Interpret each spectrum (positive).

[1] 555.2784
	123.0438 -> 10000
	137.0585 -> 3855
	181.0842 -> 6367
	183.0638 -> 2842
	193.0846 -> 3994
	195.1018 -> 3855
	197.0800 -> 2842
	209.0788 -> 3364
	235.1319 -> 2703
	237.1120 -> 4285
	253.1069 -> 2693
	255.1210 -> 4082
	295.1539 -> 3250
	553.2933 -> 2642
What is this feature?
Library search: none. Tentative formulas, best first: C26H44NaO11+ (score 0.12, explains 96%). It comes off at 746 s.

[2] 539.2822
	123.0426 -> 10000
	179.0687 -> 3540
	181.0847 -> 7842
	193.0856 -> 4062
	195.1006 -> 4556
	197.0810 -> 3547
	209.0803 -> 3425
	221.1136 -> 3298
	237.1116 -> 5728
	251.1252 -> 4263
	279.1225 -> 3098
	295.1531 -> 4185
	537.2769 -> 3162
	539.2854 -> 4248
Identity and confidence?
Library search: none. Tentative formulas, best first: C27H43N2O7S+ (score 0.09, explains 95%). It comes off at 754 s.

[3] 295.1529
	123.0419 -> 1039
	163.0747 -> 920 [C8H12NaO2+ (C6H12O3 lost)]
	179.0692 -> 10000
	181.0887 -> 945 [C10H13O3+ (C4H11NaO2 lost)]
	195.1010 -> 1647
	207.0973 -> 1866
	223.0970 -> 1785
	235.0975 -> 1979 [C11H16NaO4+ (C3H8O lost)]
	235.1315 -> 1146 [C12H20NaO3+ (C2H4O2 lost)]
	237.1106 -> 8379
	238.1154 -> 1077
	293.1365 -> 2155
	293.1758 -> 1177
	295.1520 -> 2893 [C14H24NaO5+ precursor]
What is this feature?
Best ion formula, uncertain: C14H24NaO5+. It comes off at 762 s.
Candidates for C14H24O5 [M+Na]+, with the chance of each: 1,2-bis[(4S)-2,2-dimethyl-1,3-dioxolan-4-yl]but-3-en-2-ol, C=CC(O)(CC1COC(C)(C)O1)C1COC(C)(C)O1: 16% | other: 84%

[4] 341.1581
	121.0634 -> 953 [C6H10NaO+]
	123.0424 -> 3308
	123.0833 -> 1310
	125.0219 -> 1052 [C4H6NaO3+]
	137.0604 -> 2747
	165.0540 -> 1178 [C7H10NaO3+ (C8H16O4 lost)]
	181.0865 -> 2507
	183.0637 -> 6533 [C7H12NaO4+ (C8H14O3 lost)]
	209.0804 -> 10000
	211.0950 -> 1602 [C9H16NaO4+ (C6H10O3 lost)]
	223.0987 -> 1211
	255.1195 -> 1310
	339.1815 -> 2244
	341.1570 -> 2408 [C15H26NaO7+ precursor]
What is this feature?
Best ion formula, uncertain: C15H26NaO7+. The call may need more than this one scan. It comes off at 764 s.

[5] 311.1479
	121.0639 -> 1521 [C6H10NaO+ (C8H14O5 lost)]
	123.0427 -> 3303
	165.0548 -> 1561
	179.0679 -> 2194
	181.0853 -> 10000 [C8H14NaO3+ (C6H10O3 lost)]
	183.0640 -> 2617 [C7H12NaO4+ (C7H12O2 lost)]
	193.0866 -> 1447
	207.0959 -> 1144
	237.1121 -> 1871
	251.0912 -> 1858 [C11H16NaO5+ (C3H8O lost)]
	251.1257 -> 3108 [C12H20NaO4+ (C2H4O2 lost)]
	309.1311 -> 3633
	309.1715 -> 2086
	311.1480 -> 2241 [C14H24NaO6+ precursor]
What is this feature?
Best ion formula, uncertain: C14H24NaO6+. The call may need more than this one scan. It comes off at 768 s.

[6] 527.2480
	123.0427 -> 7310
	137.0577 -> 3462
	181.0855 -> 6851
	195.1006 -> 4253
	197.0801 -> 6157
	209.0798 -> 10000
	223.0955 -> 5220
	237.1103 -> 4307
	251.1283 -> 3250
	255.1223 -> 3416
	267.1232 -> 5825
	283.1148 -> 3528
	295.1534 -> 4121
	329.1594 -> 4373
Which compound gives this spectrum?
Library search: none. Tentative formulas, best first: C24H40NaO11+ (score 0.11, explains 96%). It comes off at 769 s.

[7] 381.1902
	121.0656 -> 2695
	123.0422 -> 5254
	179.0680 -> 2329
	179.1048 -> 2379 [C9H16NaO2+]
	181.0840 -> 2832 [C8H14NaO3+]
	193.0856 -> 3206 [C9H14NaO3+ (C9H16O4 lost)]
	209.0801 -> 10000
	223.0957 -> 3586 [C10H16NaO4+ (C8H14O3 lost)]
	235.1326 -> 2532 [C12H20NaO3+ (C6H10O4 lost)]
	237.1098 -> 3730
	251.1285 -> 3567
	379.1732 -> 2717
	379.2052 -> 2042
	381.1902 -> 7021 [C18H30NaO7+ precursor]
Annotation?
C18H30NaO7+; most likely C18H30O7 as [M+Na]+. No structure assigned. A better scan would help confirm this. It comes off at 773 s.

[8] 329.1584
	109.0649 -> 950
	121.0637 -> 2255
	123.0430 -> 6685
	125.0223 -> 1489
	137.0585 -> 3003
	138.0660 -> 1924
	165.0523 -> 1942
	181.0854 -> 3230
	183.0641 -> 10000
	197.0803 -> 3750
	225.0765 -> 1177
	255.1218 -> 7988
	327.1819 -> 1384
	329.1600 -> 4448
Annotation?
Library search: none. Tentative formulas, best first: C14H26NaO7+ (score 0.09, explains 93%). It comes off at 780 s.

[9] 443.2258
	123.0423 -> 10000
	137.0584 -> 3047
	177.0906 -> 2239 [C9H14NaO2+]
	179.1056 -> 2195 [C9H16NaO2+]
	181.0851 -> 4062 [C8H14NaO3+]
	183.0650 -> 5156 [C7H12NaO4+]
	195.0998 -> 3030
	197.0796 -> 3245
	209.0798 -> 3538
	237.1112 -> 4609
	237.1471 -> 2681 [C12H22NaO3+]
	251.1261 -> 2418 [C12H20NaO4+ (C8H16O5 lost)]
	255.1213 -> 6104
	443.2262 -> 4385 [C20H36NaO9+ precursor]
What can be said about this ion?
Best ion formula, uncertain: C20H36NaO9+. This ion alone may not settle the call. It comes off at 780 s.

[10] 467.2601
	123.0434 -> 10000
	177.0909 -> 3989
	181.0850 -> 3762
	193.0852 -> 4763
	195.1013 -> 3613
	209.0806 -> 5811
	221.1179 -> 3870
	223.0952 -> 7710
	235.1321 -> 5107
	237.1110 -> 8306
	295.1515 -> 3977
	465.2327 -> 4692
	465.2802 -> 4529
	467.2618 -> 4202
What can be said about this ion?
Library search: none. Formula: undetermined. It comes off at 785 s.

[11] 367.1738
	123.0431 -> 8862
	123.0812 -> 2378
	165.0552 -> 2423
	179.0680 -> 4180
	181.0841 -> 3684 [C8H14NaO3+ (C9H14O4 lost)]
	183.0645 -> 4062 [C7H12NaO4+ (C10H16O3 lost)]
	193.0842 -> 3879 [C9H14NaO3+ (C8H14O4 lost)]
	195.1015 -> 3652
	209.0794 -> 10000
	223.0973 -> 4429
	237.1122 -> 8164
	307.1531 -> 2744 [C15H24NaO5+ (C2H4O2 lost)]
	365.1918 -> 4775
	367.1740 -> 5654 [C17H28NaO7+ precursor]
Best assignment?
Best ion formula, uncertain: C17H28NaO7+. The call may need more than this one scan. It comes off at 788 s.

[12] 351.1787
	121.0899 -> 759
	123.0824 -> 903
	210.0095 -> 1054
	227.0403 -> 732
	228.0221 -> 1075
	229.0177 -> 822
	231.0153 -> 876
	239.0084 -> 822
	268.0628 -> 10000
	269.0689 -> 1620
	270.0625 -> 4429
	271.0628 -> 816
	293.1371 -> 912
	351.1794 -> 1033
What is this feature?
Best ion formula, uncertain: C17H28NaO6+. The call may need more than this one scan. Some main peaks are unassigned, so the spectrum may be mixed. It comes off at 790 s.

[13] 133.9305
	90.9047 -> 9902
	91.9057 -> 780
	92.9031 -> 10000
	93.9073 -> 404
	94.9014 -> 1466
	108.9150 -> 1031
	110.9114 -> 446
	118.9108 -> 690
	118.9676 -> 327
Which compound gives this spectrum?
Likely inorganic or metal-containing ion. It comes off at 793 s.

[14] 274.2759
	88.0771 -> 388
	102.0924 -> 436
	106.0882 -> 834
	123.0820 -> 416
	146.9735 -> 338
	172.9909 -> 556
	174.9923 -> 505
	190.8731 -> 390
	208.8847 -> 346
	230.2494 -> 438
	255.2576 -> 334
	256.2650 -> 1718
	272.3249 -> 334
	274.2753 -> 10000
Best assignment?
Best ion formula, uncertain: C16H36NO2+. It comes off at 793 s.

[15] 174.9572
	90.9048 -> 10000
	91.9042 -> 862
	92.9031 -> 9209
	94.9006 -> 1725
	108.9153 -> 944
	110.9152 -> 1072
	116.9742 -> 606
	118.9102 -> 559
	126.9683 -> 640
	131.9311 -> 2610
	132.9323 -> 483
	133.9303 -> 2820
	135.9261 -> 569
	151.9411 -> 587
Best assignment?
Likely inorganic or metal-containing ion. It comes off at 794 s.

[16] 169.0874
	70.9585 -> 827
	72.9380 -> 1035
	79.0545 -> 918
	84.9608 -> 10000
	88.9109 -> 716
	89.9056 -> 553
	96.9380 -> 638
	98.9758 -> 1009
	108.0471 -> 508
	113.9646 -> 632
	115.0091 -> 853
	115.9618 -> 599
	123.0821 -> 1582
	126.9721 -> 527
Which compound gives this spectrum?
Best ion formula, uncertain: C9H13O3+. A better scan would help confirm this. Some main peaks are unassigned, so the spectrum may be mixed. It comes off at 797 s.

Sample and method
Organism: Vigna unguiculata
Mass spectrometer: maXis
Sample: extract: methanol; strain: TUKARA
Dataset: legume consumption untargeted MS data
MassIVE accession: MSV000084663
